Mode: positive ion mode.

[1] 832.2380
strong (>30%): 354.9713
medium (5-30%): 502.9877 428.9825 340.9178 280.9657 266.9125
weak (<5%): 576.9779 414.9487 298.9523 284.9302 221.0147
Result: Likely siloxane background ion. A better scan would help confirm this. Confidence 0.93. RT = 1403 s

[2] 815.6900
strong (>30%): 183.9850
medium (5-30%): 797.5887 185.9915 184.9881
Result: Tentative composition C47H94N2O6P+. What was isolated is the M+2 isotope of that ion. RT = 1408 s

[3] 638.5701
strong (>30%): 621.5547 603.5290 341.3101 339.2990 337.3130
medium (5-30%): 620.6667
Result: Tentative composition C39H76NO5+. RT = 1409 s

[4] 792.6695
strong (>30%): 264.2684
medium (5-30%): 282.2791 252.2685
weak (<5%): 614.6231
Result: Likely the lipid HexCer 42:2;O2 (C48H91NO8, [M+H-H2O]+). Confidence 0.82. RT = 1409 s.
Assigned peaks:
  614.6231 = C42H80NO+
  282.2791 = C18H36NO+
  264.2684 = C18H34N+
  252.2685 = C17H34N+

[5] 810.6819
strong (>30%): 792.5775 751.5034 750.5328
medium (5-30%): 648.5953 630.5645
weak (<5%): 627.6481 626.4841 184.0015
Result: Tentative composition C48H92NO8+. A better scan would help confirm this. Much of the strong signal is not assigned to this ion. RT = 1410 s

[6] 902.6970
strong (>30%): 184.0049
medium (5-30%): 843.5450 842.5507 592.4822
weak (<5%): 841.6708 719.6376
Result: Tentative composition C54H97NO7P+. A better scan would help confirm this. Much of the strong signal is not assigned to this ion. RT = 1415 s

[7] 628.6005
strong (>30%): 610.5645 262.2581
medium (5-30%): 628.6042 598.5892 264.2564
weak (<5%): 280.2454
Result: Tentative composition C42H78NO2+. A better scan would help confirm this. RT = 1416 s

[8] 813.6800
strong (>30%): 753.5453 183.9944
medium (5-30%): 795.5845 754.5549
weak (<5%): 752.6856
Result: Tentative composition C47H94N2O6P+. RT = 1418 s

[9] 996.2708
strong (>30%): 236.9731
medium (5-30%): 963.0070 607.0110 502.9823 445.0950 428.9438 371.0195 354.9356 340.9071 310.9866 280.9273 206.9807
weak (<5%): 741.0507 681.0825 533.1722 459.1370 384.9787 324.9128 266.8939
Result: Likely siloxane background ion. A better scan would help confirm this. Confidence 0.93. RT = 1420 s

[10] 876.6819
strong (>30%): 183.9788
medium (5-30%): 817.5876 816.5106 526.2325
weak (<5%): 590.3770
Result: Tentatively the lipid PC 44:4 (C52H96NO8P, [M+H-H2O]+). Confidence 0.59. RT = 1420 s

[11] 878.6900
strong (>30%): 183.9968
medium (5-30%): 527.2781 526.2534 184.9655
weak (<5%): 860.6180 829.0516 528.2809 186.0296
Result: Tentative composition C52H95NO7P+. What was isolated is the M+2 isotope of that ion. RT = 1423 s

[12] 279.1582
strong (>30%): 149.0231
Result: C16H23O4+; most likely C16H22O4 as [M+H]+. No structure assigned. Class: Benzene and substituted derivatives. Confidence 0.86. RT = 1424 s.
Assigned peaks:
  149.0231 = C8H5O3+
Ranked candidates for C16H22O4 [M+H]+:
  Diisobutyl phthalate, CC(C)COC(=O)c1ccccc1C(=O)OCC(C)C 29%
  Dibutyl phthalate, CCCCOC(=O)c1ccccc1C(=O)OCCCC 6%
  Octyl hydrogen phthalate, CCCCCCCCOC(=O)c1ccccc1C(=O)O 5%
  something else 60%

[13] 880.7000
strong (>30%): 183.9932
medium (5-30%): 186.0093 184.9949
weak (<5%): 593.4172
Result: Tentative composition C52H97NO7P+. What was isolated is the M+2 isotope of that ion. RT = 1433 s

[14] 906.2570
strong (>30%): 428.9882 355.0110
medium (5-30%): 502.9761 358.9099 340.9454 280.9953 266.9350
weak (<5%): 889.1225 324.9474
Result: Likely siloxane background ion. A better scan would help confirm this. Confidence 0.93. RT = 1439 s

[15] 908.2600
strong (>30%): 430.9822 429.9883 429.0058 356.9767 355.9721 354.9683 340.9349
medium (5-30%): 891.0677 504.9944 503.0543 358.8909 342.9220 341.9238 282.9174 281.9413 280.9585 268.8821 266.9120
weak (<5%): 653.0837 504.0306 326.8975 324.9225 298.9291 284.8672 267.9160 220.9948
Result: Likely siloxane background ion. A better scan would help confirm this. Confidence 0.93. RT = 1439 s

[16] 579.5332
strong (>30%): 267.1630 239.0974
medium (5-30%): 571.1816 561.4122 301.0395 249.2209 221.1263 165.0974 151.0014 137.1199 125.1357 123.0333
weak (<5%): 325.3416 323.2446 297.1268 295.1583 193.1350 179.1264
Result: The ion is C37H71O4+. A better scan would help confirm this. RT = 1451 s

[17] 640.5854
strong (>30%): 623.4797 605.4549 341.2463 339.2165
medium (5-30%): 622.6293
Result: Tentative composition C39H78NO5+. RT = 1452 s

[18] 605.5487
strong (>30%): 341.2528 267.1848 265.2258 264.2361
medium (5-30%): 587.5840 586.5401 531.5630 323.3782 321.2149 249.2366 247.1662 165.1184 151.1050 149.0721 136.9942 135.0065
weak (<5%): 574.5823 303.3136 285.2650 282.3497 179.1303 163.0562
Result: The ion is C39H73O4+. A better scan would help confirm this. Much of the strong signal is not assigned to this ion. RT = 1455 s

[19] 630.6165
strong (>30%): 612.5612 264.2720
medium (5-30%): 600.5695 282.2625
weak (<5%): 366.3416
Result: Tentative composition C42H80NO2+. Much of the strong signal is not assigned to this ion. RT = 1461 s

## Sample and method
Organism: Homo sapiens
Acquired on: LTQ Velos ETD
Material: blood plasma
Method: LC-MS/MS lipidomics, positive mode
Clinical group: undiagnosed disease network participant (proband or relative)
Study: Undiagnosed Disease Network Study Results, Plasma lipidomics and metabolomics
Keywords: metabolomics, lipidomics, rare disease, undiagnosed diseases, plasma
